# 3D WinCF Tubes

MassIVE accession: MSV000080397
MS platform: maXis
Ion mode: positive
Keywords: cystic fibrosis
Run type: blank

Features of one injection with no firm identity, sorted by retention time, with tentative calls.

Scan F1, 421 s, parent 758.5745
peakList = [(84.0779, 15), (118.9931, 10), (146.0706, 11), (157.0950, 13), (168.0640, 10, "C8H10NO3+"), (174.8734, 14), (184.0730, 100), (184.1052, 13), (185.0798, 13, "C9H13O4+"), (186.0808, 15), (223.0600, 10, "C11H11O5+"), (413.6985, 12), (445.1454, 10), (602.3364, 10)]
Call: C42H81NO8P+; most likely C42H80NO8P as [M+H]+. No structure assigned. A better scan would help confirm this. Confidence 0.88.

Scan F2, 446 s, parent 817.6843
peakList = [(184.0715, 100), (184.1050, 9), (185.0691, 12), (274.9594, 7), (286.8871, 9), (412.9912, 8), (432.9453, 10), (452.1689, 9), (634.5834, 9, "C37H81NO4P+ (C9H13NO3 lost)"), (661.4462, 9), (700.1890, 7), (763.7070, 8), (815.5391, 8), (817.6784, 15, "C46H94N2O7P+ (precursor)")]
Call: Best ion formula, uncertain: C46H94N2O7P+. A better scan would help confirm this. Confidence 0.72.

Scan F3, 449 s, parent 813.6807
peakList = [(126.0582, 9), (134.9987, 8), (146.9802, 8), (184.0719, 100), (185.0706, 8), (186.0347, 8), (207.9951, 8), (209.0047, 8), (258.1269, 7), (277.2154, 8, "C18H29O2+"), (447.3332, 7), (479.3226, 7, "C23H48N2O6P+"), (605.5606, 10), (673.6752, 8)]
Call: Probably SM 42:2;O2, C47H93N2O6P, as [M+H]+. Confidence 0.74.

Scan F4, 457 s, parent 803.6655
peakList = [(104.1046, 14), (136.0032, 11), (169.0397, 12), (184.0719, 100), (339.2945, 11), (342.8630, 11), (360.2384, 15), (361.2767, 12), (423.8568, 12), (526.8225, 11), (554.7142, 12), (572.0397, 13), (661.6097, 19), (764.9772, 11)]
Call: Tentatively the lipid SM 40:0;O4 (C45H93N2O8P, [M+H-H2O]+). Confidence 0.57.

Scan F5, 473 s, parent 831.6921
peakList = [(86.0951, 10, "C5H12N+"), (97.1067, 8), (140.0694, 9, "C7H10NO2+"), (168.0074, 10), (181.1408, 9), (184.0733, 100), (231.1607, 10), (254.8226, 8), (265.2825, 12), (435.0246, 8), (624.1392, 9), (645.5611, 8), (649.6234, 14), (683.0059, 8)]
Call: Best ion formula, uncertain: C47H96N2O7P+.

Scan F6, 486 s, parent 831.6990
peakList = [(63.0090, 9), (104.1034, 9), (133.0838, 10), (136.8343, 9), (165.1133, 7), (184.0726, 100), (185.0725, 17), (229.9923, 8), (295.8758, 7), (353.1235, 7), (429.1317, 7), (618.6085, 7), (688.6329, 10, "C41H87NO4P+ (C6H9NO3 lost)"), (831.7111, 13)]
Call: Best ion formula, uncertain: C47H96N2O7P+.

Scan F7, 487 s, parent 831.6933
peakList = [(86.0969, 8, "C5H12N+"), (157.0103, 8), (167.0321, 9, "C8H7O4+"), (184.0728, 100), (185.0728, 14), (222.8641, 8), (232.0803, 8), (317.2508, 8), (379.3195, 9), (505.1304, 9), (630.6164, 14, "C42H80NO2+"), (648.6159, 14), (650.6467, 9), (829.6823, 10)]
Call: C47H96N2O7P+; most likely C47H92NO7P as [M+NH4]+. No structure assigned. Confidence 0.74.

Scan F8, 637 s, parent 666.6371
peakList = [(95.0857, 11, "C7H11+"), (119.0799, 10), (187.0230, 11), (203.1235, 9), (230.1552, 12), (252.2658, 41, "C17H34N+"), (262.2504, 12, "C18H32N+"), (264.2678, 100, "C18H34N+"), (265.2731, 34), (282.2769, 37, "C18H36NO+"), (354.2115, 9), (384.4473, 11), (648.6284, 12, "C42H82NO3+ (H2O lost)"), (664.4268, 9)]
Call: Probably Cer 42:1;O3, C42H83NO4, as [M+H]+. Confidence 0.74.

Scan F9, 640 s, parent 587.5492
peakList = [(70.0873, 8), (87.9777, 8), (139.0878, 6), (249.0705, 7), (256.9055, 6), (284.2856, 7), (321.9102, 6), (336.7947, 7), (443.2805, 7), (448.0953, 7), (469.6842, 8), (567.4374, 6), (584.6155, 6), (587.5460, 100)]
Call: Best ion formula, uncertain: C36H72N2NaO2+. Another ion of the same compound would help confirm this.

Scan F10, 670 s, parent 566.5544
peakList = [(132.9899, 10), (236.2340, 22), (252.2683, 12, "C17H34N+"), (264.2681, 100, "C18H34N+"), (265.2717, 29), (282.2771, 60, "C18H36NO+"), (283.2820, 17), (284.2813, 12), (299.3038, 9), (310.3105, 44, "C20H40NO+"), (311.3148, 19), (325.9386, 8), (327.3337, 16), (548.5436, 10)]
Call: Probably Cer 36:1;O2, C36H71NO3, as [M+H]+. A better scan would help confirm this. Confidence 0.70.
